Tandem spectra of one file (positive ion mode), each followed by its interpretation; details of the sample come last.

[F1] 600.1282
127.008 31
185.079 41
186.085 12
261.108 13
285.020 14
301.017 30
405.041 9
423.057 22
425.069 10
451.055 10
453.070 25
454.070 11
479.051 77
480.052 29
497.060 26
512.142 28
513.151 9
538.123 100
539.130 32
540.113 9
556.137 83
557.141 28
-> Neutral losses: CO2 to 556.137, C6H10O4 to 454.070. tR 1.7 min.

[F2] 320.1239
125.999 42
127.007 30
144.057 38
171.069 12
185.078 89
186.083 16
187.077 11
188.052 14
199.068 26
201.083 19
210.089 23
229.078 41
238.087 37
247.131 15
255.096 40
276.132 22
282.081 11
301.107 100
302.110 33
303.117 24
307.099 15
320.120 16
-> Neutral losses: CO2 to 276.132. tR 1.8 min.

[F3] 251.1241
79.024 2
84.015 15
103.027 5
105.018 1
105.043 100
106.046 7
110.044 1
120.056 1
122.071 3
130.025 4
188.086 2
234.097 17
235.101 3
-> Neutral losses: NH3 to 234.097. Candidate ion formulas, none certain: C9H19N2O6+ (54% of fragment height). The first would be C9H18N2O6 as [M+H]+. tR 1.9 min.

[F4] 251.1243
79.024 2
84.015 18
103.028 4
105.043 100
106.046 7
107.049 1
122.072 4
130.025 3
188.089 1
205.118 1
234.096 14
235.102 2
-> Candidate ion formulas, none certain: C9H19N2O6+ (49% of fragment height). The first would be C9H18N2O6 as [M+H]+. tR 1.9 min.

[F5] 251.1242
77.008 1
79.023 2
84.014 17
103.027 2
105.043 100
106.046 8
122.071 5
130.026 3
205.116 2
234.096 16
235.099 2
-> Neutral losses: NH3 to 234.096. Low-mass fragments fit 122.071 C6H8N3+. Candidate ion formulas, none certain: C9H19N2O6+ (54% of fragment height). tR 1.9 min.

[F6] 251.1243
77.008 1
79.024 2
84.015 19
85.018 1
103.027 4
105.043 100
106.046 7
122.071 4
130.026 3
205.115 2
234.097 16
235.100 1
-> Neutral losses: NH3 to 234.097. Candidate ion formulas, none certain: C9H19N2O6+ (55% of fragment height). tR 2.0 min.

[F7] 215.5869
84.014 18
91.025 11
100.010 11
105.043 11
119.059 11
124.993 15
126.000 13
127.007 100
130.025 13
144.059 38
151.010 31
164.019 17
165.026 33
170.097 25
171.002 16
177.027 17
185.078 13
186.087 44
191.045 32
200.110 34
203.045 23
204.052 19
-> Unknown. tR 2.0 min.

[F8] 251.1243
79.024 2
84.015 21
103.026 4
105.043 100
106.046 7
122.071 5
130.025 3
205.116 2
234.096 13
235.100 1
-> Neutral losses: NH3 to 234.096. Candidate ion formulas, none certain: C9H19N2O6+ (51% of fragment height). tR 2.0 min.

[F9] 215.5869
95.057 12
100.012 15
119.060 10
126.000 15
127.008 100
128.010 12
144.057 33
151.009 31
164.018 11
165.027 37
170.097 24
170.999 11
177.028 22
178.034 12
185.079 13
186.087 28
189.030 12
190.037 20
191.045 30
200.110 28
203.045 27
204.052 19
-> No confident match or formula. tR 2.0 min.

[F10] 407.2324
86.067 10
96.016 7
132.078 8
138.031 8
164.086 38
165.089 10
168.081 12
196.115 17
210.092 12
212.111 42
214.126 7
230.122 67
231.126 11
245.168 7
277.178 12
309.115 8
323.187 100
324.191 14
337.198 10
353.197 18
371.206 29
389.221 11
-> Neutral losses: H2O to 389.221. Candidate ion formulas, none certain: C17H35N4O5S+ (83% of fragment height). tR 2.1 min.

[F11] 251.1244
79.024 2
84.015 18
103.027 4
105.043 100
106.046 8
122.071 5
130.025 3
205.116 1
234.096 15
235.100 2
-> Neutral losses: NH3 to 234.096. Candidate ion formulas, none certain: C9H19N2O6+ (57% of fragment height). The first would be C9H18N2O6 as [M+H]+. tR 2.2 min.

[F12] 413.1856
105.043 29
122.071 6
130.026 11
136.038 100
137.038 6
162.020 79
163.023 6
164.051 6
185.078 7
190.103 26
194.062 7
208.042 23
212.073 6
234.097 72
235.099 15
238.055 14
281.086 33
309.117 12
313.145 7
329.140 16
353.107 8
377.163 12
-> Neutral losses: 2 H2O to 377.163. Low-mass fragments fit 122.071 C6H8N3+. tR 2.3 min.

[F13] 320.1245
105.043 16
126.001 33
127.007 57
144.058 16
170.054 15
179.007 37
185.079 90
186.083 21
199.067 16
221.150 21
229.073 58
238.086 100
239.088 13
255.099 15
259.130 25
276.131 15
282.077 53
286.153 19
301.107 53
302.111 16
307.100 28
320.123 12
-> Candidate ion formulas, none certain: C15H18N3O5+ (34% of fragment height). tR 2.3 min.

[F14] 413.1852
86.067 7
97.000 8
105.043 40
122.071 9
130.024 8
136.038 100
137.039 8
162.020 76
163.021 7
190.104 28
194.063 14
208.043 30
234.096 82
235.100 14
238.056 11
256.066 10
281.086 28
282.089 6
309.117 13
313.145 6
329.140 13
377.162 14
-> Neutral losses: 2 H2O to 377.162. Low-mass fragments fit 122.071 C6H8N3+. tR 2.3 min.

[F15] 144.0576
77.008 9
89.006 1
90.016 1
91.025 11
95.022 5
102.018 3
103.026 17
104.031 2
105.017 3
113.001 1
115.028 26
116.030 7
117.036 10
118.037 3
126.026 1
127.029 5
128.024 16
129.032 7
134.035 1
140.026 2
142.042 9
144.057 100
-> Not annotated. tR 2.4 min.

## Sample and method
Species: Boletus fibrillosus
Acquired on: impact HD
Extract: methanol
Material: mushroom fruiting body tissue
Setting: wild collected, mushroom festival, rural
Title: Mount Pisgah Mushrooms 2019 Samples
Accession: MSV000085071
